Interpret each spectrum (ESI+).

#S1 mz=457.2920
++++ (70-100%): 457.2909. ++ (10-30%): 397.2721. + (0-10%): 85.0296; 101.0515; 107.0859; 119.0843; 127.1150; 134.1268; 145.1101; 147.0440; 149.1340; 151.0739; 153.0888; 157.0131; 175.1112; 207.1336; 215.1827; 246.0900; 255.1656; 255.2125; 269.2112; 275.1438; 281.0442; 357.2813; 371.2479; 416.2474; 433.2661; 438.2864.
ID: Fragments with one fitting formula: 157.0131 C6H5O5+, 119.0843 C9H11+, 107.0859 C8H11+. RT 304 s.

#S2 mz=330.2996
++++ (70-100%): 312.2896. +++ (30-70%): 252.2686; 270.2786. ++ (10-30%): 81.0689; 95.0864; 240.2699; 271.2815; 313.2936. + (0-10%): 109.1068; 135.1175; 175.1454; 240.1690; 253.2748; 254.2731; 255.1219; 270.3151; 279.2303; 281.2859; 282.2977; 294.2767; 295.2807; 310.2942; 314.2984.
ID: A weak lead: Cer 19:0;O2, C19H39NO3, [M+H]+. Estimated probability 0.64. RT 310 s.
Annotated peaks: 81.0689: C6H9+ | 252.2686: C17H34N+ | 270.2786: C17H36NO+ | 294.2767: C19H36NO+ | 312.2896: C19H38NO2+

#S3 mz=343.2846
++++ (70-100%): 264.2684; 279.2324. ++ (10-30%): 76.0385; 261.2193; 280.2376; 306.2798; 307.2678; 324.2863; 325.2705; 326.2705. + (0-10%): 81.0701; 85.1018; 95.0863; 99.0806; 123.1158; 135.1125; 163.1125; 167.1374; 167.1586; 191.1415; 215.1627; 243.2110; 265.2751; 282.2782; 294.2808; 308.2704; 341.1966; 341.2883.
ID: Best ion formula, uncertain: C20H39O4+. RT 318 s.

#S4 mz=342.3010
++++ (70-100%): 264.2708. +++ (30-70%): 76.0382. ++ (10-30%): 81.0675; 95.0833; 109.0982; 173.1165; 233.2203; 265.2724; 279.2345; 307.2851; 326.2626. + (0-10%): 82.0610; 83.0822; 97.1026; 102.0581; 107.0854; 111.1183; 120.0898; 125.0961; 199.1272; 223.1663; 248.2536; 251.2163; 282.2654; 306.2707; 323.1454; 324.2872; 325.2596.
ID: Best ion formula, uncertain: C20H40NO3+. RT 320 s.

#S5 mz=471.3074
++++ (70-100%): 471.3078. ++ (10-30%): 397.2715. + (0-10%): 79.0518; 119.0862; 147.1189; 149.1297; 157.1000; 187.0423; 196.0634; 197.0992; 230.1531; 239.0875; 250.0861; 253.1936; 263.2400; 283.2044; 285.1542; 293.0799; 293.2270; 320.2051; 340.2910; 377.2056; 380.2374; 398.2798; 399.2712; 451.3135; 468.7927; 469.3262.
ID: Best ion formula, uncertain: C27H44NaO5+. RT 328 s.

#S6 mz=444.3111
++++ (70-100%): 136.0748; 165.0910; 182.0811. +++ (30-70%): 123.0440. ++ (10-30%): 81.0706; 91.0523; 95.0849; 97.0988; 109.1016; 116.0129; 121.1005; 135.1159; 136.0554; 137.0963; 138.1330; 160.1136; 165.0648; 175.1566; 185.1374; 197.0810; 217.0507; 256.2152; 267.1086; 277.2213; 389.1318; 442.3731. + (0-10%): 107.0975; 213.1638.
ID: Likely the lipid FA 18:2 amide of tyrosine (C27H41NO4, [M+H]+). Estimated probability 0.72. RT 342 s.
Annotated peaks: 81.0706: C6H9+ | 95.0849: C7H11+ | 109.1016: C8H13+ | 121.1005: C9H13+ | 123.0440: C7H7O2+ | 135.1159: C10H15+ | 136.0748: C8H10NO+ | 137.0963: C9H13O+ | 165.0910: C10H13O2+ | 182.0811: C9H12NO3+ | 197.0810: C10H13O4+ | 213.1638: C16H21+

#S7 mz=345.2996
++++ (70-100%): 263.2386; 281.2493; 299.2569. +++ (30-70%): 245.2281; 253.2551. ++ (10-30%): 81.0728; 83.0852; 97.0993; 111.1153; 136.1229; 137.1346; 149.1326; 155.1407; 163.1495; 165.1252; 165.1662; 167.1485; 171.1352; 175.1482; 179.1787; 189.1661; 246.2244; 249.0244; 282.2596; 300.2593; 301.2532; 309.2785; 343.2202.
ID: Ion formula C20H41O4+; adduct and structure open. RT 345 s.

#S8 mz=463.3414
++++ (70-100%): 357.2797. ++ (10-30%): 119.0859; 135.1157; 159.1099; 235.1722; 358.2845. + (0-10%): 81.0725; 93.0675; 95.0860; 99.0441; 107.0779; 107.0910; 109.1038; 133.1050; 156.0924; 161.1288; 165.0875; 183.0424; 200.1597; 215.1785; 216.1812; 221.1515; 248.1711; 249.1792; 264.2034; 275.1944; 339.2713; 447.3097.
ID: Likely formula C28H46O5 ([M+H]+, ion C28H47O5+). Class: Steroids and steroid derivatives. Estimated probability 0.74. RT 349 s.
Annotated peaks: 95.0860: C7H11+ | 99.0441: C5H7O2+ | 119.0859: C9H11+ | 135.1157: C10H15+ | 215.1785: C16H23+ | 357.2797: C24H37O2+ | 447.3097: C27H43O5+
Chance of each structure for C28H46O5 [M+H]+: CC(C)C(=O)OC1CCC2(C)C(CCC3C2CC(O)C2(C)C(C(C)CCC(=O)O)CCC32)C1 (0.34) | other (0.66)

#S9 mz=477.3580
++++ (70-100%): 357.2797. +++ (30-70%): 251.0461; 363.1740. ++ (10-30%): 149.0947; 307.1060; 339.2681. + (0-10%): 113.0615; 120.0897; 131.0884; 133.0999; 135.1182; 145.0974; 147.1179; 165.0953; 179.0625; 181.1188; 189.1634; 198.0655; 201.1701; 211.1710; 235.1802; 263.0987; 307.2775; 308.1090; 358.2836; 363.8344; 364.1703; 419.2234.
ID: Best ion formula, uncertain: C29H49O5+. Estimated probability 0.76. RT 371 s.
Annotated peaks: 133.0999: C10H13+ | 149.0947: C10H13O+ | 189.1634: C14H21+ | 357.2797: C24H37O2+

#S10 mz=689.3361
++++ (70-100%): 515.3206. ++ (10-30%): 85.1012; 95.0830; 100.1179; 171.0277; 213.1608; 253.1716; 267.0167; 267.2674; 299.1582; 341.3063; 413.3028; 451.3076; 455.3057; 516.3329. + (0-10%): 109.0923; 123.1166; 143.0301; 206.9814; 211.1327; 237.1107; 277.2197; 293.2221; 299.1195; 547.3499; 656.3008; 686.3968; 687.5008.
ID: Fragments with one fitting formula: 123.1166 C9H15+, 85.1012 C6H13+. RT 371 s.

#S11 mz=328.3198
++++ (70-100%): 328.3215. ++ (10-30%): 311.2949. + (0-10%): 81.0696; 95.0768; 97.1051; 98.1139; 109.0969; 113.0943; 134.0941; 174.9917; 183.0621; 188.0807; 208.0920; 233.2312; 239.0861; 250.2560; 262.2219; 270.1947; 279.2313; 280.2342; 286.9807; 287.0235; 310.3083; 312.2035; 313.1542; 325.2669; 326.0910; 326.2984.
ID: Ion formula C20H42NO2+; adduct and structure open. RT 396 s.

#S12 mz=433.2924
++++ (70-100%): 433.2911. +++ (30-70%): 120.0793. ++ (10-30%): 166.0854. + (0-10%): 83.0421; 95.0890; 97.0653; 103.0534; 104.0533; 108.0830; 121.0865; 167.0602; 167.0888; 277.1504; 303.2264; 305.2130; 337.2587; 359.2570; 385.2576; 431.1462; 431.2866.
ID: Fragments with one fitting formula: 103.0534 C8H7+, 97.0653 C6H9O+. RT 417 s.

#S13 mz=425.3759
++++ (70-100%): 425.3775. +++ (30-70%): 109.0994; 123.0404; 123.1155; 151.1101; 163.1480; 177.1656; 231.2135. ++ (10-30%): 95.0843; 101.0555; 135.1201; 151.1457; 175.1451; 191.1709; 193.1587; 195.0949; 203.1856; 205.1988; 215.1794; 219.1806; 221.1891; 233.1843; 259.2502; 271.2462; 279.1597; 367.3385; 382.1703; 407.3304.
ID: Best ion formula, uncertain: C30H49O+. A better scan would help confirm this. Much of the strong signal is not assigned to this ion. RT 495 s.

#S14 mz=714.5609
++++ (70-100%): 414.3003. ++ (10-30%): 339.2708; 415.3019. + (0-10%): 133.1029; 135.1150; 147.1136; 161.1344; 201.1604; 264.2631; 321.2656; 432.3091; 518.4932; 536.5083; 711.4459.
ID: Best ion formula, uncertain: C44H74NO6+. The selected precursor is its M+2 isotope peak. Estimated probability 0.65. RT 505 s.

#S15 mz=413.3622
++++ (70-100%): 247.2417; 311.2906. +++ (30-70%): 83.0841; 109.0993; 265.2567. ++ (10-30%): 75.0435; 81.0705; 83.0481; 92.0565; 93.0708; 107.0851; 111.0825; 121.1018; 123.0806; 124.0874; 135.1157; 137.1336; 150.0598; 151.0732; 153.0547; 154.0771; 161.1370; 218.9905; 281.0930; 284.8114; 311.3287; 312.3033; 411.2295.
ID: Ion formula C25H49O4+; adduct and structure open. A better scan would help confirm this. Much of the strong signal is not assigned to this ion. RT 513 s.

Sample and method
Source: Homo sapiens
MS platform: maXis
Material: feces
Extract: methanol-water (1:1)
Clinical group: liver cirrhosis
Method: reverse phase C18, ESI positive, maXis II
Data set: twin study
